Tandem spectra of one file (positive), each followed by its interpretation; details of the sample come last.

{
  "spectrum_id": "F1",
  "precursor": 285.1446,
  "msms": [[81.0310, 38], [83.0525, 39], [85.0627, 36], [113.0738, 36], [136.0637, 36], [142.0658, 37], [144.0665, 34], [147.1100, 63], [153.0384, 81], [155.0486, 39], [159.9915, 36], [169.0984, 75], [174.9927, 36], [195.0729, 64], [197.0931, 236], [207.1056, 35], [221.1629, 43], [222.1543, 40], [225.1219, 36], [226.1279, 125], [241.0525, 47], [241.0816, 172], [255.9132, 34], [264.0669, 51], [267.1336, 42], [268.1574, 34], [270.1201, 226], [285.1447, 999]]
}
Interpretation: Likely formula C13H20N2O5 ([M+H]+, ion C13H21N2O5+). RT 0.6 min.

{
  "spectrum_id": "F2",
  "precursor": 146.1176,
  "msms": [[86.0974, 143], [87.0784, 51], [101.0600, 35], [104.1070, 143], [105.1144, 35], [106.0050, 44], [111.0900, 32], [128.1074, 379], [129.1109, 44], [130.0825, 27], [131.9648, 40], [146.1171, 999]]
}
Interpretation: Composition C7H16NO2+; not identified further. This scan alone may not settle the call. RT 0.8 min.
Assigned peaks: 101.0600 C5H9O2+ loss of C2H7N | 104.1070 C5H14NO+ loss of C2H2O | 128.1074 C7H14NO+ loss of H2O | 146.1171 C7H16NO2+ (precursor)

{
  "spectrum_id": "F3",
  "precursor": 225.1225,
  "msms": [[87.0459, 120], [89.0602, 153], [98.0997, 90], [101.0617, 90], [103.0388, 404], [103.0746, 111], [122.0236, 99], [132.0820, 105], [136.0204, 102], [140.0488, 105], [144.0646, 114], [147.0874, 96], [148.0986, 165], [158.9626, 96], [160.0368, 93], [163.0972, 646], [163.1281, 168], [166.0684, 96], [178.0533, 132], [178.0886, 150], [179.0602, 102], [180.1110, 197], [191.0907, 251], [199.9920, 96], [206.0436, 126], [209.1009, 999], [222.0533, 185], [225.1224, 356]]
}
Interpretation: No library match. Formula: undetermined. By mass alone: 144.0646 C6H10NO3+, 103.0388 C4H7O3+, 89.0602 C4H9O2+. Often a marker: 89.0602 (polyethylene glycol unit); isomers are possible. RT 0.9 min.

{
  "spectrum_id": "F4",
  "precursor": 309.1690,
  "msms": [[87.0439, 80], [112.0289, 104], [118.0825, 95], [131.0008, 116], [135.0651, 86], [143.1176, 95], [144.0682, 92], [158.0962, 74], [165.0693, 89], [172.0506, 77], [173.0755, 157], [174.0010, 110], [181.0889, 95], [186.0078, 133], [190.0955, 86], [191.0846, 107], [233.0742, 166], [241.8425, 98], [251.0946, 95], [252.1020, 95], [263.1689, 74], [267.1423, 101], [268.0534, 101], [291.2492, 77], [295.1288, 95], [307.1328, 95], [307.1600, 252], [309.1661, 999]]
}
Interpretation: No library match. Formula: undetermined. By mass alone: 158.0962 C11H12N+, 87.0439 C4H7O2+. RT 2.4 min.

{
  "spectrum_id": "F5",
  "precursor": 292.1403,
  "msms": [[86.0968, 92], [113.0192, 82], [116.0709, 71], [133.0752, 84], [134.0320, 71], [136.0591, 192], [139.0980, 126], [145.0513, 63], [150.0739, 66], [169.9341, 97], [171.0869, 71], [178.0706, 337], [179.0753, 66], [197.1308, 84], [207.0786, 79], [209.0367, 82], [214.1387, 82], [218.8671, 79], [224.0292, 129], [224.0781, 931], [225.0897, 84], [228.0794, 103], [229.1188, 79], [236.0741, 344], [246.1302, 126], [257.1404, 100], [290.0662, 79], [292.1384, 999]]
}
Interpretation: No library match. Formula: undetermined. Mass differences fit C5H8 to 224.0781. By mass alone: 171.0869 C6H11N4O2+, 133.0752 C8H9N2+, 116.0709 C5H10NO2+, 86.0968 C5H12N+. RT 2.5 min.

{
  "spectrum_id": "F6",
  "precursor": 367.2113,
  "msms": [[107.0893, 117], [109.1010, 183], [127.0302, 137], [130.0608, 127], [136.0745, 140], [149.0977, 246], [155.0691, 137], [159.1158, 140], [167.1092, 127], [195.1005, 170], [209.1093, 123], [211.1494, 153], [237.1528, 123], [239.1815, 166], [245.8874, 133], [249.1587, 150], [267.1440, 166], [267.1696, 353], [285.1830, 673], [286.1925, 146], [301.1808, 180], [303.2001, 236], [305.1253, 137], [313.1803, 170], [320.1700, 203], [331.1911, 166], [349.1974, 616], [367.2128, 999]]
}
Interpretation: Likely formula C20H30O6 ([M+H]+, ion C20H31O6+). RT 3.3 min.

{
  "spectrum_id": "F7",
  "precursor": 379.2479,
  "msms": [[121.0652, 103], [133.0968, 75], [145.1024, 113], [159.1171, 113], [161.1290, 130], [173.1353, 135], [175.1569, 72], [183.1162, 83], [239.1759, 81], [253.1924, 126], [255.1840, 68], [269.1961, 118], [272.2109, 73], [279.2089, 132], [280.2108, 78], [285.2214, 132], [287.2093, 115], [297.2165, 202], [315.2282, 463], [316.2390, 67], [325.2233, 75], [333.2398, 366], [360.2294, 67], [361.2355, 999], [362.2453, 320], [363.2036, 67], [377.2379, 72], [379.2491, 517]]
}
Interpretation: Likely formula C22H34O5 ([M+H]+, ion C22H35O5+). RT 3.9 min.
Assigned peaks: 121.0652 C8H9O+ | 159.1171 C12H15+ | 183.1162 C14H15+ | 279.2089 C21H27+ | 285.2214 C20H29O+ loss of C2H6O4 | 333.2398 C21H33O3+ loss of CH2O2 | 361.2355 C22H33O4+ loss of H2O | 362.2453 C22H34O4+• | 379.2491 C22H35O5+ (precursor)

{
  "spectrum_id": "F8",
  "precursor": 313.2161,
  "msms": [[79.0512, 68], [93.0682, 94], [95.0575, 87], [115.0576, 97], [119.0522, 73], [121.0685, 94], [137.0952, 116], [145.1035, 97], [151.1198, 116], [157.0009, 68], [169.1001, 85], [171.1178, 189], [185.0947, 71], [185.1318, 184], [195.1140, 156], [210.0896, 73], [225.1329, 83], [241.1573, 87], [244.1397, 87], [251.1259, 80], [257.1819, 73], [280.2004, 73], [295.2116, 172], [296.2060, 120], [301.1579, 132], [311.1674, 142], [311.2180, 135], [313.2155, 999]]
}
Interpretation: Composition C21H29O2+; not identified further. RT 4.2 min.

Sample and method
Organism or sample type: Homo sapiens
MS platform: maXis
Study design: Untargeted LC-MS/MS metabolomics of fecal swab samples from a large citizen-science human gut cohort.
Preparation in this study: Dry fecal swabs extracted in 90% ethanol, resuspended in 50% methanol; reverse-phase C18 LC, positive electrospray, qTOF (maXis).
Material: feces
Extract: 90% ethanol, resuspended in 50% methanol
Clinical group: unhealthy (not otherwise specified)
Dataset: AmericanGut3K dataset
Repository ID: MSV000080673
